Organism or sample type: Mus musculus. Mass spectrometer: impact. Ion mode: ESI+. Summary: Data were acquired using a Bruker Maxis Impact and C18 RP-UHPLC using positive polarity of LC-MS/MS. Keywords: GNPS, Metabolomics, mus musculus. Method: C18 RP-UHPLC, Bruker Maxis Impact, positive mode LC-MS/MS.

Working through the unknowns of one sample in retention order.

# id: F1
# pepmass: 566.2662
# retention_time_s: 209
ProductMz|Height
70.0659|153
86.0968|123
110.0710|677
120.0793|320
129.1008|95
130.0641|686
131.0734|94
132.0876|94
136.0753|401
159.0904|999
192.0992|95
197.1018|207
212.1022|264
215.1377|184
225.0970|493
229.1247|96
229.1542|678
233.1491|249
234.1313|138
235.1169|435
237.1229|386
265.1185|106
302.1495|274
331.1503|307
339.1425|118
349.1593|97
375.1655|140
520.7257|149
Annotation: By mass alone: 159.0904 C10H11N2+, 136.0753 C8H10NO+, 130.0641 C9H8N+. Often a marker: 159.0904 (tryptophan immonium), 136.0753 (tyrosine immonium), 130.0641 (indole methylene); isomers are possible. No formula scored well. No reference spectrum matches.

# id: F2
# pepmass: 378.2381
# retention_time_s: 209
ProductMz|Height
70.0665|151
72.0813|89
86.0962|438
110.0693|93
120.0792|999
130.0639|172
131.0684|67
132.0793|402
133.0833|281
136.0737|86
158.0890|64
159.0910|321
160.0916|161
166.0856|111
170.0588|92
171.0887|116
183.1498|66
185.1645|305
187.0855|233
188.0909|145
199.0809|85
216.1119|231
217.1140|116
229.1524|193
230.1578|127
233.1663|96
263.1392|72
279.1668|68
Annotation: Tentatively Val-Phe-Ile, CCC(C)C(NC(=O)C(Cc1ccccc1)NC(=O)C(N)C(C)C)C(=O)O or a related isomer (C20H31N3O4, [M+H]+). (p = 0.51).
Peak assignments: 229.1524 C11H21N2O3+; 216.1119 C12H14N3O+; 188.0909 C8H14NO4+; 187.0855 C11H11N2O+; 185.1645 C10H21N2O+; 170.0588 C11H8NO+; 166.0856 C9H12NO2+; 159.0910 C10H11N2+; 132.0793 C9H10N+; 130.0639 C9H8N+; 86.0962 C5H12N+; 72.0813 C4H10N+

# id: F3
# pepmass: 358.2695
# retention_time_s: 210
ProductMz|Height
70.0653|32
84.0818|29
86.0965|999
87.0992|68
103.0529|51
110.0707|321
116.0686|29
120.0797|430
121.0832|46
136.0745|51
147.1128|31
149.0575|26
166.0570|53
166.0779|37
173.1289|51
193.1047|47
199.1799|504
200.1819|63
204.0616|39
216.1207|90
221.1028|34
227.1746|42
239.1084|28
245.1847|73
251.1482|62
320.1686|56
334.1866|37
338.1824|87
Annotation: Tentatively Leu-Leu-Ile, CCC(C)C(NC(=O)C(CC(C)C)NC(=O)C(N)CC(C)C)C(=O)O or a related isomer (C18H35N3O4, [M+H]+). (p = 0.51).
Peak assignments: 245.1847 C12H25N2O3+; 227.1746 C12H23N2O2+; 199.1799 C11H23N2O+; 136.0745 C8H10NO+; 110.0707 C5H8N3+; 103.0529 C8H7+; 86.0965 C5H12N+
Possible structures for C18H35N3O4 [M+H]+ (probability): Leu-leu-leu, CC(C)CC(N)C(=O)NC(CC(C)C)C(=O)NC(CC(C)C)C(=O)O: 13%; Leu-Leu-Ile, CCC(C)C(NC(=O)C(CC(C)C)NC(=O)C(N)CC(C)C)C(=O)O: 4%; Ile-Ile-Ile, CCC(C)C(N)C(=O)NC(C(=O)NC(C(=O)O)C(C)CC)C(C)CC: 3%; other: 80%

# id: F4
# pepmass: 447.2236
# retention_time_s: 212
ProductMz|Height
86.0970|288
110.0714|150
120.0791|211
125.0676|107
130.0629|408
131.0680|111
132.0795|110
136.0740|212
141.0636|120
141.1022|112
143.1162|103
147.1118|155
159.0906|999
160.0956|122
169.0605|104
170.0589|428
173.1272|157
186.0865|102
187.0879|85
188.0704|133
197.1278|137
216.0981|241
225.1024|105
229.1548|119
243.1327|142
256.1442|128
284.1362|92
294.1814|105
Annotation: C22H31N4O6+; most likely C22H30N4O6 as [M+H]+. No structure assigned. (p = 0.89).
Peak assignments: 243.1327 C11H19N2O4+; 197.1278 C10H17N2O2+; 188.0704 C11H10NO2+; 186.0865 C7H12N3O3+; 173.1272 C8H17N2O2+; 170.0589 C11H8NO+; 169.0605 C7H9N2O3+; 159.0906 C10H11N2+; 147.1118 C6H15N2O2+; 143.1162 C7H15N2O+; 141.1022 C7H13N2O+; 132.0795 C9H10N+; 110.0714 C5H8N3+
Possible structures for C22H30N4O6 [M+H]+ (probability): CCC(C)C(NC(=O)C(N)Cc1c[nH]c2ccccc12)C(=O)NC(CCC(=O)O)C(=O)O: 6%; CC(C)CC(NC(=O)C(N)Cc1c[nH]c2ccccc12)C(=O)NC(CCC(=O)O)C(=O)O: 5%; other: 89%

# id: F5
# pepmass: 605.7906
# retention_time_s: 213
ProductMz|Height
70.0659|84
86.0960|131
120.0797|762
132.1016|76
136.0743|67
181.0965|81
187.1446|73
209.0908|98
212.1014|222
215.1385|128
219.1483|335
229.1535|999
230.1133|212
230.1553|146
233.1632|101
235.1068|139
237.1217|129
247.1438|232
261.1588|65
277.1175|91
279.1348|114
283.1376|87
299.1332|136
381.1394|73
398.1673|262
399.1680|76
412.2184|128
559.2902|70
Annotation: By mass alone: 132.1016 C6H14NO2+, 86.0960 C5H12N+. No formula scored well. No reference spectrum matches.

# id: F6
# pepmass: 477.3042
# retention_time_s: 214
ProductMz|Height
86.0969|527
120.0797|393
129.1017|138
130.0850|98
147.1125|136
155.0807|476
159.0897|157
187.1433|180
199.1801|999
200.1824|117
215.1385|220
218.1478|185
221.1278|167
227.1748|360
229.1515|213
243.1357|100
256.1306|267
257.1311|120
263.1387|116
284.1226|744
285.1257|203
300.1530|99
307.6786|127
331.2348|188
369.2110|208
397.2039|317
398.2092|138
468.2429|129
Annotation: By mass alone: 155.0807 C7H11N2O2+, 129.1017 C6H13N2O+. No formula scored well. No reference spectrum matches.

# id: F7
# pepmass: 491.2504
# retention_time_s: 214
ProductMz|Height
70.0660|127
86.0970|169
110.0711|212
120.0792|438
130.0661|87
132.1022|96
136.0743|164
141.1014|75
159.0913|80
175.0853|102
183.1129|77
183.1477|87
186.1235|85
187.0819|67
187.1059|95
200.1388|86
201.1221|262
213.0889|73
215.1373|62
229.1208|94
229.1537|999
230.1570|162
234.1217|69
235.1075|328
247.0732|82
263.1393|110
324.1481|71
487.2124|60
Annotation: C24H35N4O7+; most likely C24H34N4O7 as [M+H]+. No structure assigned. (p = 0.84).
Peak assignments: 263.1393 C17H17N3+•; 247.0732 C17H11O2+; 235.1075 C12H15N2O3+; 234.1217 C12H16N3O2+; 229.1537 C11H21N2O3+; 229.1208 C15H17O2+; 215.1373 C10H19N2O3+; 201.1221 C9H17N2O3+; 200.1388 C9H18N3O2+; 187.1059 C8H15N2O3+; 187.0819 C6H11N4O3+; 186.1235 C8H16N3O2+; 183.1477 C10H19N2O+; 175.0853 C10H11N2O+; 159.0913 C10H11N2+; 141.1014 C7H13N2O+; 136.0743 C8H10NO+; 110.0711 C5H8N3+
Possible structures for C24H34N4O7 [M+H]+ (probability): CCC(C)C(NC(=O)C1CCCN1C(=O)C(Cc1ccccc1)NC(=O)C(N)CC(=O)O)C(=O)O (in silico): 15%; CC(C)CC(NC(=O)C1CCCN1C(=O)C(Cc1ccccc1)NC(=O)C(N)CC(=O)O)C(=O)O (in silico): 6%; other: 79%

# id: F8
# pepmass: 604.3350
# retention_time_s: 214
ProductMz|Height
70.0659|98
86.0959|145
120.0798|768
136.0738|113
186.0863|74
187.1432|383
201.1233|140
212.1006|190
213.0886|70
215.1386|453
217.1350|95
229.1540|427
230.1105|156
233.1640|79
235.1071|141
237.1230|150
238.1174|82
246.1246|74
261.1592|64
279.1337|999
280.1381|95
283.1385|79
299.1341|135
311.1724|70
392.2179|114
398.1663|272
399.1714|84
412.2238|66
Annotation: Ion formula probably C30H46N5O8+. (p = 0.56).
Peak assignments: 412.2238 C28H30NO2+; 299.1341 C12H19N4O5+; 279.1337 C14H19N2O4+; 261.1592 C15H21N2O2+; 238.1174 C11H16N3O3+; 237.1230 C12H17N2O3+; 235.1071 C12H15N2O3+; 233.1640 C14H21N2O+; 229.1540 C11H21N2O3+; 215.1386 C10H19N2O3+; 201.1233 C9H17N2O3+; 187.1432 C9H19N2O2+; 186.0863 C7H12N3O3+; 136.0738 C6H8N4+•; 86.0959 C5H12N+

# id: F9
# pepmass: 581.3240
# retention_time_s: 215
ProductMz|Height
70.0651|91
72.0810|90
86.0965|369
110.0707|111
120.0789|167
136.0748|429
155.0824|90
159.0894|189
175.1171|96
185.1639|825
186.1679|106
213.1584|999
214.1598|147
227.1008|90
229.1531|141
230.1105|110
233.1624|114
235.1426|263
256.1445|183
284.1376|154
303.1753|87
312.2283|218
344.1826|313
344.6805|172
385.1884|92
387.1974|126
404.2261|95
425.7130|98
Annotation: By mass alone: 136.0748 C8H10NO+, 110.0707 C5H8N3+, 86.0965 C5H12N+, 72.0810 C4H10N+, 70.0651 C4H8N+. Often a marker: 136.0748 (tyrosine immonium), 86.0965 (leucine or isoleucine immonium); isomers are possible. No formula scored well. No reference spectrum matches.

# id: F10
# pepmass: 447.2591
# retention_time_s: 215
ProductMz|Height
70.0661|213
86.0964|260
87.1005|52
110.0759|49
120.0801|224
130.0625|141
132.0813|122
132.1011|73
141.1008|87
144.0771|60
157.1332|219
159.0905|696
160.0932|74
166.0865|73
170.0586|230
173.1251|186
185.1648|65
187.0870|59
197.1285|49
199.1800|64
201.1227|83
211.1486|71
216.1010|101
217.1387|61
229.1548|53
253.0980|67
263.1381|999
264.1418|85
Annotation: C23H35N4O5+; most likely C23H34N4O5 as [M+H]+. No structure assigned. (p = 0.70).
Peak assignments: 263.1381 C14H19N2O3+; 216.1010 C13H14NO2+; 201.1227 C9H17N2O3+; 199.1800 C11H23N2O+; 185.1648 C10H21N2O+; 170.0586 C11H8NO+; 159.0905 C10H11N2+; 157.1332 C8H17N2O+; 141.1008 C7H13N2O+; 132.1011 C6H14NO2+; 86.0964 C5H12N+

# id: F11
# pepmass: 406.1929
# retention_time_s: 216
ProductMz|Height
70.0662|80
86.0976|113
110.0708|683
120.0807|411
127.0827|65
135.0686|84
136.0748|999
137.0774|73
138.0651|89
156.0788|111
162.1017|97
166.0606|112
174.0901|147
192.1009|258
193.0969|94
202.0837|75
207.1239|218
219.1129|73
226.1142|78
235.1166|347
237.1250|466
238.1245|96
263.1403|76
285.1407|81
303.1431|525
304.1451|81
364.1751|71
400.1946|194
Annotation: By mass alone: 162.1017 C9H12N3+, 138.0651 C6H8N3O+, 136.0748 C8H10NO+, 110.0708 C5H8N3+. Often a marker: 136.0748 (tyrosine immonium), 110.0708 (histidine immonium); isomers are possible. No formula scored well. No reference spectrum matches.

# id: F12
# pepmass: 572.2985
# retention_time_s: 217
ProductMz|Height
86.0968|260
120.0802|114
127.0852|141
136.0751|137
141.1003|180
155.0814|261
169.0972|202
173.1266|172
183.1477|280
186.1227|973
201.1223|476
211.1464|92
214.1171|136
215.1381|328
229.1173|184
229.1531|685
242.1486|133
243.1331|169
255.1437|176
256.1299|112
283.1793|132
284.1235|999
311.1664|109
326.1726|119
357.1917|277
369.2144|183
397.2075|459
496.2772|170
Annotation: By mass alone: 136.0751 C8H10NO+. No formula scored well. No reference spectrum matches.

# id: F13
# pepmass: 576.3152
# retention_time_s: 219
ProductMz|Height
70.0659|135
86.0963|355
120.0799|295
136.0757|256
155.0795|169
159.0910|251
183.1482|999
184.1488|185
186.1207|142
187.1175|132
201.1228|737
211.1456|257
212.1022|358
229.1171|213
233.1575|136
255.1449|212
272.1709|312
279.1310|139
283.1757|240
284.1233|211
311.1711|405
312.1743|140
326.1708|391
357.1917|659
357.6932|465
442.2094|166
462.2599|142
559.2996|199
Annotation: By mass alone: 159.0910 C10H11N2+, 136.0757 C8H10NO+, 86.0963 C5H12N+. Often a marker: 159.0910 (tryptophan immonium), 136.0757 (tyrosine immonium), 86.0963 (leucine or isoleucine immonium); isomers are possible. No formula scored well. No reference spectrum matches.

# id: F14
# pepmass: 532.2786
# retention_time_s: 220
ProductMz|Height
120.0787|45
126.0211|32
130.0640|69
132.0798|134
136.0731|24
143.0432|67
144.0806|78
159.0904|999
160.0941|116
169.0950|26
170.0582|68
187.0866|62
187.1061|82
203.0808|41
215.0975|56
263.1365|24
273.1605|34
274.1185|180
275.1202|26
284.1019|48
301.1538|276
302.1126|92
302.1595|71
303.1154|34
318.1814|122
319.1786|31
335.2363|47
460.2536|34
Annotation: C26H38N5O7+; most likely C26H37N5O7 as [M+H]+. No structure assigned. (p = 0.90).
Peak assignments: 302.1126 C15H16N3O4+; 301.1538 C17H21N2O3+; 284.1019 C15H14N3O3+; 215.0975 C4H15N4O6+; 203.0808 C11H11N2O2+; 187.1061 C8H15N2O3+; 170.0582 C11H8NO+; 159.0904 C10H11N2+; 144.0806 C10H10N+; 132.0798 C9H10N+; 130.0640 C9H8N+
Possible structures for C26H37N5O7 [M+H]+ (probability): CCC(C)C(NC(=O)C(Cc1c[nH]c2ccccc12)NC(=O)C(CC(=O)O)NC(=O)C(N)C(C)C)C(=O)O (in silico): 8%; CC(C)CC(NC(=O)C(Cc1c[nH]c2ccccc12)NC(=O)C(CC(=O)O)NC(=O)C(N)C(C)C)C(=O)O (in silico): 4%; other: 88%

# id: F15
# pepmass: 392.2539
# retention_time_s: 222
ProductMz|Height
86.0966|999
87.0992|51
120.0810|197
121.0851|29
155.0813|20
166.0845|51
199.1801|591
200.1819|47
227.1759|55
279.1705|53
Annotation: Tentatively Leu-Leu-Phe, CC(C)CC(N)C(=O)NC(CC(C)C)C(=O)NC(Cc1ccccc1)C(=O)O or a related isomer (C21H33N3O4, [M+H]+). (p = 0.52).
Peak assignments: 199.1801 C11H23N2O+; 166.0845 C9H12NO2+; 86.0966 C5H12N+
Possible structures for C21H33N3O4 [M+H]+ (probability): Leu-Leu-Phe, CC(C)CC(N)C(=O)NC(CC(C)C)C(=O)NC(Cc1ccccc1)C(=O)O: 21%; Ile-Leu-Phe, CCC(C)C(N)C(=O)NC(CC(C)C)C(=O)NC(Cc1ccccc1)C(=O)O: 5%; Leu-Ile-Phe, CCC(C)C(NC(=O)C(N)CC(C)C)C(=O)NC(Cc1ccccc1)C(=O)O: 5%; Ile-Ile-Phe, CCC(C)C(N)C(=O)NC(C(=O)NC(Cc1ccccc1)C(=O)O)C(C)CC: 4%; other: 65%
